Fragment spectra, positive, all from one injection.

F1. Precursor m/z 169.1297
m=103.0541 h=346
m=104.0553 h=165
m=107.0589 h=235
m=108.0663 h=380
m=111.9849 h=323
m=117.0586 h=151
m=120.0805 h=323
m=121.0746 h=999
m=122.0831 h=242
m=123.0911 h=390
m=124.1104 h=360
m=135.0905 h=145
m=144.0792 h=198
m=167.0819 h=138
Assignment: No confident formula. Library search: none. Retention 134 s.

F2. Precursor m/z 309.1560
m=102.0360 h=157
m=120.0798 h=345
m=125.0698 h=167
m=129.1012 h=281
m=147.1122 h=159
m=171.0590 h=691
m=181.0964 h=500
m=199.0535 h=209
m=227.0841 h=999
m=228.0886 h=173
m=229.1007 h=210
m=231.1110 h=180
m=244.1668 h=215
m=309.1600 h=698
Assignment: Precursor loses C6H6 to 231.1110. No confident formula. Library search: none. Retention 197 s.

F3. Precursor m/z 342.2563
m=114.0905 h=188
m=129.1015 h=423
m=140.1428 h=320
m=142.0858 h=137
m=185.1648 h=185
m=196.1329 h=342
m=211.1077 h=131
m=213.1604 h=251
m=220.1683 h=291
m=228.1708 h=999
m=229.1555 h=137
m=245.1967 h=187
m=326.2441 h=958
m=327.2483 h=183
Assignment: By mass alone: 140.1428 C9H18N+. No confident formula. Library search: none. Retention 342 s.

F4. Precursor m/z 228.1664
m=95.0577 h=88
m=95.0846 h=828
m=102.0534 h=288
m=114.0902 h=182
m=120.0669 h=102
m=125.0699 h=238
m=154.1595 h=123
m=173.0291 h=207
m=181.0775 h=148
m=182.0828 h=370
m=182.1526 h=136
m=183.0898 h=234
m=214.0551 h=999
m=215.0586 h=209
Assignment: By mass alone: 154.1595 C10H20N+, 102.0534 C4H8NO2+. No confident formula. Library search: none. Retention 343 s.

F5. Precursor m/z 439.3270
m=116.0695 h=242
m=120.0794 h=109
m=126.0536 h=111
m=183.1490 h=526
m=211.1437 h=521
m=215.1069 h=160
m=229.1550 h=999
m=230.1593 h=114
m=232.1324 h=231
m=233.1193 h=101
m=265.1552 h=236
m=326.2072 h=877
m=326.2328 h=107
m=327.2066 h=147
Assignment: By mass alone: 116.0695 C5H10NO2+. Candidate ion formulas, none certain: C28H43N2O2+ (90% of fragment height). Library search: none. Retention 345 s.

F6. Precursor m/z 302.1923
m=96.0436 h=999 C5H6NO+
m=105.0686 h=426 C8H9+ loss of C7H19NO5
m=109.0502 h=205 C3H9O4+ loss of C12H19NO
m=118.0649 h=283 C8H8N+ loss of C7H20O5
m=120.0805 h=283
m=126.0551 h=767 C6H8NO2+ loss of C9H20O3
m=132.0449 h=252 C8H6NO+ loss of C7H22O4
m=134.9545 h=228
m=144.0449 h=290 C9H6NO+ loss of C6H22O4
m=144.0661 h=720 C6H10NO3+ loss of C9H18O2
m=146.0600 h=279 C9H8NO+ loss of C6H20O4
m=158.0607 h=333 C10H8NO+ loss of C5H20O4
m=236.1632 h=213 C14H22NO2+ loss of CH6O3
m=255.1060 h=209
Assignment: Ion formula probably C15H28NO5+. This scan alone may not settle the call. Confidence 0.68. Retention 378 s.

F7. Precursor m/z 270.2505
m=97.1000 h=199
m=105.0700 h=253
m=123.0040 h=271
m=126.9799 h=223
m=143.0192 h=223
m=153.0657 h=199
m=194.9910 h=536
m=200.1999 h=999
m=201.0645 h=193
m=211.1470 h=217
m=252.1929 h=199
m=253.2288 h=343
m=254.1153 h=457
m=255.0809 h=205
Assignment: By mass alone: 97.1000 C7H13+. No confident formula. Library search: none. Retention 480 s.

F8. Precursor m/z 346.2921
m=95.0848 h=174 C7H11+
m=104.0334 h=537 C3H6NO3+
m=109.1008 h=92 C8H13+
m=252.2684 h=164 C17H34N+ loss of C2H6O4
m=254.2861 h=97
m=264.2697 h=171 C18H34N+ loss of CH6O4
m=270.2787 h=175 C17H36NO+ loss of C2H4O3
m=282.2781 h=999 C18H36NO+ loss of CH2O2 + H2O
m=283.2814 h=182
m=300.2910 h=354 C18H38NO2+ loss of CH2O2
m=310.2744 h=121 C19H36NO2+ loss of 2 H2O
m=311.2771 h=93
m=328.2842 h=264 C19H38NO3+ loss of H2O
m=346.2961 h=97 C19H40NO4+ (precursor)
Assignment: Ion formula probably C19H40NO4+. This scan alone may not settle the call. Confidence 0.76. Retention 584 s.

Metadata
Organism: Photorhabdus or Xenorhabdus
Acquired on: impact
Preparation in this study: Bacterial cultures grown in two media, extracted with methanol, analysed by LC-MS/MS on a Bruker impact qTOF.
Method: Bruker impact qTOF LC-MS/MS
Extract: methanol
Material: bacterial culture extract
Study: PhotoXeno Thai screen
Tags: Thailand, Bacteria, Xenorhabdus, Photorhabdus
